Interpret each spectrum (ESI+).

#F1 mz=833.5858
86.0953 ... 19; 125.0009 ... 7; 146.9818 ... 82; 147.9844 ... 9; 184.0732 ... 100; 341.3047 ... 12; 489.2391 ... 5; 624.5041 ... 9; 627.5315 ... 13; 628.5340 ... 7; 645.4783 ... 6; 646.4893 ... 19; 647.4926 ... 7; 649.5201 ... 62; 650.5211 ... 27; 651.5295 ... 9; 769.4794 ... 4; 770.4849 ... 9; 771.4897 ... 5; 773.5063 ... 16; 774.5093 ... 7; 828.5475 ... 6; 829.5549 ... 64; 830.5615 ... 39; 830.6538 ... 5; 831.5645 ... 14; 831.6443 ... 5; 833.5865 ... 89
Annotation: Best ion formula, uncertain: C48H83NO8P+. The selected precursor is its M+1 isotope peak. RT = 14.0 min

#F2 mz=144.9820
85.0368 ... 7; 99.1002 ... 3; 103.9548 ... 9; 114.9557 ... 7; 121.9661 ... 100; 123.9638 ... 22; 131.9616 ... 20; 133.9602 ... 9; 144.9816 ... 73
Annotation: Likely inorganic or metal-containing ion. RT = 14.0 min

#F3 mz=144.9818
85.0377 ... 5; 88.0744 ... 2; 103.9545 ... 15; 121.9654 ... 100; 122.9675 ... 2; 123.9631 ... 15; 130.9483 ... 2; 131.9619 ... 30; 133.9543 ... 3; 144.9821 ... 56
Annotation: Likely inorganic or metal-containing ion. RT = 14.0 min

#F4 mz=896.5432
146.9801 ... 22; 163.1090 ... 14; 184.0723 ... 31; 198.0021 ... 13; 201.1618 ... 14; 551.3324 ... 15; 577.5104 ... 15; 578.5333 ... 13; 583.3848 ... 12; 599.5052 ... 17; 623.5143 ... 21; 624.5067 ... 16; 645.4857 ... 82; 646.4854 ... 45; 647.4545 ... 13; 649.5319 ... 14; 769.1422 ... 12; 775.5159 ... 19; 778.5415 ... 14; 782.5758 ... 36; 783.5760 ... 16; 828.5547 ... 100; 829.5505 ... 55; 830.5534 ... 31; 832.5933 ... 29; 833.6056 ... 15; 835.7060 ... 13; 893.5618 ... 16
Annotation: Best ion formula, uncertain: C49H80NNaO10P+. Another ion of the same compound would help confirm this. RT = 14.1 min

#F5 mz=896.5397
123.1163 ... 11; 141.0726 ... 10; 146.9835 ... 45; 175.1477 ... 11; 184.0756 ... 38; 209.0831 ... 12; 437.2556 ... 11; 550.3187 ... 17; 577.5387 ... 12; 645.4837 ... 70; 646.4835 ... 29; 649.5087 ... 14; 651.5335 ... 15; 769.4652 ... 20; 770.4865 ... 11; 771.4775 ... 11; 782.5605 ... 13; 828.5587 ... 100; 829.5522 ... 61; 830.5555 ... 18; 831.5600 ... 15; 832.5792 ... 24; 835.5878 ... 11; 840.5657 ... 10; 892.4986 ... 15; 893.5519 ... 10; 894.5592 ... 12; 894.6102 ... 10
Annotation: Best ion formula, uncertain: C49H80NNaO10P+. Another ion of the same compound would help confirm this. RT = 14.1 min.
Peak assignments: m/z 123.1163 C9H15+; m/z 146.9835 C4H4O4P+; m/z 175.1477 C13H19+; m/z 184.0756 C12H10NO+; m/z 209.0831 C14H11NO+•; m/z 651.5335 C43H71O4+; m/z 782.5605 C48H79O6P+•

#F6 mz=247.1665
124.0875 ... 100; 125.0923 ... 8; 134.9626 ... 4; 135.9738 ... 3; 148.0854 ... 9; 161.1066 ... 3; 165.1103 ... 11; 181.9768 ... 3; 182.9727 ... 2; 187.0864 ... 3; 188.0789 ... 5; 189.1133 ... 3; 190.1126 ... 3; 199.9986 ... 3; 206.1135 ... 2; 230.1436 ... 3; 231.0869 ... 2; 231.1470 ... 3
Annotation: Best ion formula, uncertain: C12H19N6+. A better scan would help confirm this. RT = 14.2 min.
Peak assignments: m/z 124.0875 C6H10N3+ loss of C6H9N3

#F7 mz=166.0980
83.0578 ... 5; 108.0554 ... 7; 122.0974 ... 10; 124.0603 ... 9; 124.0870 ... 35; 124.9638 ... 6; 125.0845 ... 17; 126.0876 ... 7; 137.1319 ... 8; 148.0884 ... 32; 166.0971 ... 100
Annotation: Best ion formula, uncertain: C8H12N3O+. A better scan would help confirm this. RT = 14.2 min

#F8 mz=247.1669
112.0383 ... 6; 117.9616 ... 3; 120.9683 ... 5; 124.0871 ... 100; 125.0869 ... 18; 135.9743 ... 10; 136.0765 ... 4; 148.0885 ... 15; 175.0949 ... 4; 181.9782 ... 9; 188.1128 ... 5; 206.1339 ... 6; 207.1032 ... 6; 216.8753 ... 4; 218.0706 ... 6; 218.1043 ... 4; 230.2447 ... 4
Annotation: Best ion formula, uncertain: C12H19N6+. A better scan would help confirm this. RT = 14.2 min.
Peak assignments: m/z 124.0871 C6H10N3+ loss of C6H9N3

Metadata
Organism: Homo sapiens
Instrument: maXis 4G
Preparation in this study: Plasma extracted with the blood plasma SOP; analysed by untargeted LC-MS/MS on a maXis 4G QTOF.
Material: blood plasma
Clinical group: liver cirrhosis
Dataset: Nobel twin study blood plasma
Repository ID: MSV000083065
